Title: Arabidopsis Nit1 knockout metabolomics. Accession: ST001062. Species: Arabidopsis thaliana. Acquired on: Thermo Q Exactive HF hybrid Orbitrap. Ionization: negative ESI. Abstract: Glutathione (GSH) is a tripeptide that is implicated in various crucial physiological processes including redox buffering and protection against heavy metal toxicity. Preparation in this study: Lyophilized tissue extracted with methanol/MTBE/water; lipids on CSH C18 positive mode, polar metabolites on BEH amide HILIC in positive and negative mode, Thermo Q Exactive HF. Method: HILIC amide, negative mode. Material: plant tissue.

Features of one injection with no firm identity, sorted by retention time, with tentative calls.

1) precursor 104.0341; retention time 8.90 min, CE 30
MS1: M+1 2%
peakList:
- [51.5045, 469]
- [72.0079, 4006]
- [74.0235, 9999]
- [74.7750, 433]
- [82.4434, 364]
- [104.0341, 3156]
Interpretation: Ion C3H6NO3-, likely [M-H]- of C3H7NO3; structure open.
Structure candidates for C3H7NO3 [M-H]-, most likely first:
SERINE, NC(CO)C(=O)O, p=0.34
2,3-dihydroxypropanamide, NC(=O)C(O)CO, p=0.13
not listed, p=0.53
Peak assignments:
72.0079: C2H2NO2- loss of CH4O
74.0235: C2H4NO2- loss of CH2O
104.0341: precursor

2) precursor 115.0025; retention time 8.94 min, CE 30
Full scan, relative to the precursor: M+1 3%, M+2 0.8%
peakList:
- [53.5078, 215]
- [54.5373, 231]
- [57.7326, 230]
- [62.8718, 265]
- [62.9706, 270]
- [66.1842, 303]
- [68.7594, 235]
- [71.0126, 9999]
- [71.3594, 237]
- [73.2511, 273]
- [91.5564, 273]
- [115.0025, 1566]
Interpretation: Ion C4H3O4-, likely [M-H]- of C4H4O4; structure open. A better scan would help confirm this.
Structure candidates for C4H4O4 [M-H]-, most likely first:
Fumaric acid, O=C(O)C=CC(=O)O, p=0.33
3-hydroxy-4-oxobut-2-enoic acid, O=CC(O)=CC(=O)O, p=0.03
not listed, p=0.64
Peak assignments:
71.0126: C3H3O2- loss of CO2
115.0025: precursor

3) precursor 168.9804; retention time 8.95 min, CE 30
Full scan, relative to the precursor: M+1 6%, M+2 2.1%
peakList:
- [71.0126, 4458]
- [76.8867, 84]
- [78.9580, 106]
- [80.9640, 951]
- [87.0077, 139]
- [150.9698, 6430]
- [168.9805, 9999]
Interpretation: Likely 3-sulfolactic acid, O=C(O)C(O)CS(=O)(=O)O (C3H6O6S, [M-H]-).
Structure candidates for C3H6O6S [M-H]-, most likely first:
3-sulfolactic acid, O=C(O)C(O)CS(=O)(=O)O, p=0.77
not listed, p=0.23
Peak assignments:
71.0126: C3H3O2- loss of H2O4S
80.9640: HO3S- loss of C3H4O3
150.9698: C3H3O5S- loss of H2O
168.9805: precursor

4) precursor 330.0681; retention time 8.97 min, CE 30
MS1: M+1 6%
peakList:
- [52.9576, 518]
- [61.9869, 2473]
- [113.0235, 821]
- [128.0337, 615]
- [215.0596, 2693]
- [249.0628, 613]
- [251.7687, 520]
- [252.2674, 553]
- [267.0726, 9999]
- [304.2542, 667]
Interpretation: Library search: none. Candidate ion formulas, none certain: C13H11F3N3O4-, score 0.09.

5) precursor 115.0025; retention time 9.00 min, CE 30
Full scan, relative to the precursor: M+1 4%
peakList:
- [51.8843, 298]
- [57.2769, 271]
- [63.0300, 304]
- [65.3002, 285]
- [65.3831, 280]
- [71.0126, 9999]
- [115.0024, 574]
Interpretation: Ion C4H3O4-, likely [M-H]- of C4H4O4; structure open. A better scan would help confirm this.
Structure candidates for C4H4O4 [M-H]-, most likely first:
Fumaric acid, O=C(O)C=CC(=O)O, p=0.33
3-hydroxy-4-oxobut-2-enoic acid, O=CC(O)=CC(=O)O, p=0.03
2-methyl-3-oxooxirane-2-carboxylic acid, CC1(C(=O)O)OC1=O, p=0.03
not listed, p=0.61
Peak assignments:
71.0126: C3H3O2- loss of CO2
115.0024: precursor

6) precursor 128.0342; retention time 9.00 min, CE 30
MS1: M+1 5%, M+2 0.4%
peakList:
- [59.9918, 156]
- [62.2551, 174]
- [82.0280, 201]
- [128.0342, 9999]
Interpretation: Best ion formula, uncertain: C5H6NO3-. A better scan would help confirm this.

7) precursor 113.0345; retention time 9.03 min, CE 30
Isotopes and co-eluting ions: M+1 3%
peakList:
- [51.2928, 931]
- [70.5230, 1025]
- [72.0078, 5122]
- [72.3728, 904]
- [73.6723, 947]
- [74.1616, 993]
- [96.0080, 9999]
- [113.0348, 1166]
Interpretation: Ion C4H5N2O2-, likely [M-H]- of C4H6N2O2; structure open.
Structure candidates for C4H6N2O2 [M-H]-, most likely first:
3-Cyanoalanine, N#CCC(N)C(=O)O, p=0.14
muscimol, NCc1cc(=O)[nH]o1, p=0.09
3-amino-5-hydroxy-3,4-dihydropyrrol-2-one, NC1CC(O)=NC1=O, p=0.07
2,5-Diketopiperazine, OC1=NCC(O)=NC1, p=0.06
N#CCC(O)C(N)=O (in silico), p=0.03
not listed, p=0.61
Peak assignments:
72.0078: C2H2NO2- loss of C2H3N
96.0080: C4H2NO2- loss of NH3
113.0348: precursor

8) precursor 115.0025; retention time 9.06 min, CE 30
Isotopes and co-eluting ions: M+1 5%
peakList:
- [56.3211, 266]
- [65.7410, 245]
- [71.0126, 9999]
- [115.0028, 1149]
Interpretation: Likely Malic acid, O=C(O)CC(O)C(=O)O (C4H6O5, [M-H-H2O]-). Another ion of the same compound would help confirm this.
Peak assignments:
71.0126: C3H3O2- loss of CO2
115.0028: precursor

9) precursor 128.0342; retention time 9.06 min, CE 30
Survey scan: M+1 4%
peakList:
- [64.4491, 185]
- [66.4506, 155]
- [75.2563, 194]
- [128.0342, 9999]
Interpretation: Best ion formula, uncertain: C5H6NO3-. A better scan would help confirm this.

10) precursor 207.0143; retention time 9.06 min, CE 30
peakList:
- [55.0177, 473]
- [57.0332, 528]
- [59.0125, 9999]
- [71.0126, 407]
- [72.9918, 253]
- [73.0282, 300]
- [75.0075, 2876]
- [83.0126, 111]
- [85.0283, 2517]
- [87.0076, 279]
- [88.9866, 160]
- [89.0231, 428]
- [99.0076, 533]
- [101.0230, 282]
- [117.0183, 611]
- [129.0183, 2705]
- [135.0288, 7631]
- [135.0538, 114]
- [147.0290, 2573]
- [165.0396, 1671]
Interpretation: Ion C6H7O8-, likely [M-H]- of C6H8O8; structure open. The spectrum may be mixed.
Structure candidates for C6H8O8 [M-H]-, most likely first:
3,4-dihydroxy-2-oxalooxybutanoic acid, O=C(O)C(=O)OC(C(=O)O)C(O)CO, p=0.29
not listed, p=0.71
Peak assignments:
55.0177: C3H3O-
57.0332: C3H5O-
59.0125: C2H3O2-
71.0126: C3H3O2-
75.0075: C2H3O3-
85.0283: C4H5O2-
89.0231: C3H5O3-
99.0076: C4H3O3-
117.0183: C4H5O4- loss of C2H2O4
129.0183: C5H5O4- loss of CH2O4
135.0288: C4H7O5- loss of C2O3

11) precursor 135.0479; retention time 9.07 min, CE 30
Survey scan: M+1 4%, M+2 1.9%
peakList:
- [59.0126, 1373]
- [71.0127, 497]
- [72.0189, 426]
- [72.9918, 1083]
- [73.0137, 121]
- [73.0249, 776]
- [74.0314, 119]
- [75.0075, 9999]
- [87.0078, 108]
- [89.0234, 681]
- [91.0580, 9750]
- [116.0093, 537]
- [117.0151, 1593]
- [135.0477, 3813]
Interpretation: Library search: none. Formula: undetermined. Losses from the precursor: CO2 to 91.0580. By mass alone: 59.0126 C2H3O2-.

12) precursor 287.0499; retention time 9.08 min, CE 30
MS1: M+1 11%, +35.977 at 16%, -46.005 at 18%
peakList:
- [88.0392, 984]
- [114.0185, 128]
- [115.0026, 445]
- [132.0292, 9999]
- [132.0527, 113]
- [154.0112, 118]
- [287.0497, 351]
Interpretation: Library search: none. Candidate ion formulas, none certain: C10H11N2O8-, score 0.25. By mass alone: 88.0392 C3H6NO2-.

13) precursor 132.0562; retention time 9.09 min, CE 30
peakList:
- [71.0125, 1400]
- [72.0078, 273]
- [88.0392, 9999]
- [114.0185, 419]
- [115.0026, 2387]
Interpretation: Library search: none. Formula: undetermined. The spectrum may be mixed.

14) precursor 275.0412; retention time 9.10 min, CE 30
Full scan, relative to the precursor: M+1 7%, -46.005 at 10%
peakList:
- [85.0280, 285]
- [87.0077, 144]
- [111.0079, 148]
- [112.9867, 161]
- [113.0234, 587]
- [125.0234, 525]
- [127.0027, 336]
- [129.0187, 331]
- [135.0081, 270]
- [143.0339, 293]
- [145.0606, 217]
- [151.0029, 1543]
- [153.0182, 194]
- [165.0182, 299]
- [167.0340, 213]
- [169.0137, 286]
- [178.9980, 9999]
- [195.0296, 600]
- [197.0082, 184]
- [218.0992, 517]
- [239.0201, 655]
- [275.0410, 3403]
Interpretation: Best ion formula, uncertain: C10H11O9-.
Peak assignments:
113.0234: C5H5O3-
125.0234: C6H5O3-
195.0296: C9H7O5- loss of CH4O4
275.0410: precursor

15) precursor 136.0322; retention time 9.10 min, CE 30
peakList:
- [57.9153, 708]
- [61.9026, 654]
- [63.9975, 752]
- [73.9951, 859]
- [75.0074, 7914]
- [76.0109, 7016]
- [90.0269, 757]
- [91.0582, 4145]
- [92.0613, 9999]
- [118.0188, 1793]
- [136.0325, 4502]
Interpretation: Best ion formula, uncertain: C4H7O5-. The selected precursor is its M+1 isotope peak. The spectrum may be mixed.

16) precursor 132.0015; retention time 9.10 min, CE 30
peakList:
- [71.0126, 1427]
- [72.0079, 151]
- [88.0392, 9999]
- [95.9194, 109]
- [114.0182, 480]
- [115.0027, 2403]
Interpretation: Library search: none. Formula: undetermined. The spectrum may be mixed.

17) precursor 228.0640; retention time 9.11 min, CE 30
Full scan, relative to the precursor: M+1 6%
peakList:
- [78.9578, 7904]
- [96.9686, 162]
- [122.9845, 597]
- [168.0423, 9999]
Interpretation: Likely Phosphocholine, C[N+](C)(C)CCOP(=O)([O-])O (C5H14NO4P, [M+HCOO]-).
Structure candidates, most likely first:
Phosphocholine, C[N+](C)(C)CCOP(=O)([O-])O as [M+HCOO]-, p=0.88
Demanyl phosphate, CN(C)CCOP(=O)(O)O as [M+CH3COO]-, p=0.03
not listed, p=0.09
Peak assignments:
78.9578: O3P- metaphosphate
122.9845: C2H4O4P-
168.0423: C4H11NO4P- loss of C2H4O2

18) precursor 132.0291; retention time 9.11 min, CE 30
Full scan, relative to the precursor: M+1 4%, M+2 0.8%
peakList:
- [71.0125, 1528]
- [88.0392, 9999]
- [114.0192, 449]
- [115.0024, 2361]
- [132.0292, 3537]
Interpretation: Likely Aspartic acid, NC(CC(=O)O)C(=O)O or a close isomer (C4H7NO4, [M-H]-).
Structure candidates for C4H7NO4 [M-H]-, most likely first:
Aspartic acid, NC(CC(=O)O)C(=O)O, p=0.27
not listed, p=0.73
Peak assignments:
71.0125: C3H3O2- loss of CH3NO2
88.0392: C3H6NO2- loss of CO2
114.0192: C4H4NO3- loss of H2O
115.0024: C4H3O4- loss of NH3
132.0292: precursor

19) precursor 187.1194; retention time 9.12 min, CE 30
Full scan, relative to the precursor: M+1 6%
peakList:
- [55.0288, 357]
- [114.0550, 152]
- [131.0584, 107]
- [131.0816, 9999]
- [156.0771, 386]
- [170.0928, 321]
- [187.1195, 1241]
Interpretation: Likely Targinine, CNC(=N)NCCCC(N)C(=O)O (C7H16N4O2, [M-H]-). Likely class: Carboxylic acids and derivatives.
Structure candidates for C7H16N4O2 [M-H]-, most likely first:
Targinine, CNC(=N)NCCCC(N)C(=O)O, p=0.86
not listed, p=0.14
Peak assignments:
131.0816: C5H11N2O2- loss of C2H4N2
187.1195: precursor

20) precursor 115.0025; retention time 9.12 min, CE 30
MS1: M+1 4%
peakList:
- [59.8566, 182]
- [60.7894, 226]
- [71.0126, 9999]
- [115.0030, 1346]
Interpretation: [M-H-H2O]- of C4H6O5; best candidate, uncertain: Malic acid, O=C(O)CC(O)C(=O)O. Another ion of the same compound would help confirm this.
Peak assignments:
71.0126: C3H3O2- loss of CO2
115.0030: precursor

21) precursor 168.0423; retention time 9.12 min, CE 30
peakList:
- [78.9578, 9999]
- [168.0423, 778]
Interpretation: Ion C4H11NO4P-, likely [M-H]- of C4H12NO4P; structure open. Likely class: Organic phosphoric acids and derivatives. A better scan would help confirm this.
Structure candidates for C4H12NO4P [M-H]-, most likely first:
Demanyl phosphate, CN(C)CCOP(=O)(O)O, p=0.42
2-(ethylamino)ethyl dihydrogen phosphate, CCNCCOP(=O)(O)O, p=0.08
(2-amino-2-methylpropyl) dihydrogen phosphate, CC(C)(N)COP(=O)(O)O, p=0.03
not listed, p=0.47
Peak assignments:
78.9578: O3P- loss of C4H11NO
168.0423: precursor

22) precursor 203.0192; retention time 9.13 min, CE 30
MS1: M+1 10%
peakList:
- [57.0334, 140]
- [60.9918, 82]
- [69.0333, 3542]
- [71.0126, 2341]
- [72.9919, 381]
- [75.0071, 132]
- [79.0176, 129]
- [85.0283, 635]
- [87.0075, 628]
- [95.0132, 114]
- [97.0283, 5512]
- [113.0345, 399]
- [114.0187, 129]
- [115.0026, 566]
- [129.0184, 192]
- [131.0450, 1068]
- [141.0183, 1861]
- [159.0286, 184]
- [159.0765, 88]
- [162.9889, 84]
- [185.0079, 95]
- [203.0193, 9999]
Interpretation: [M-H]- of C7H8O7; best candidate, uncertain: Daucic acid, O=C(O)C1=CC(O)C(O)C(C(=O)O)O1.
Structure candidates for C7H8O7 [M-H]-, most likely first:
Daucic acid, O=C(O)C1=CC(O)C(O)C(C(=O)O)O1, p=0.61
O=C(O)CC(O)C1OC(=O)C(O)=C1O, p=0.04
not listed, p=0.35
Peak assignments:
69.0333: C4H5O-
71.0126: C3H3O2-
72.9919: C2HO3-
85.0283: C4H5O2-
87.0075: C3H3O3-
97.0283: C5H5O2-
115.0026: C4H3O4- loss of C3H4O3
141.0183: C6H5O4- loss of CH2O3
203.0193: precursor
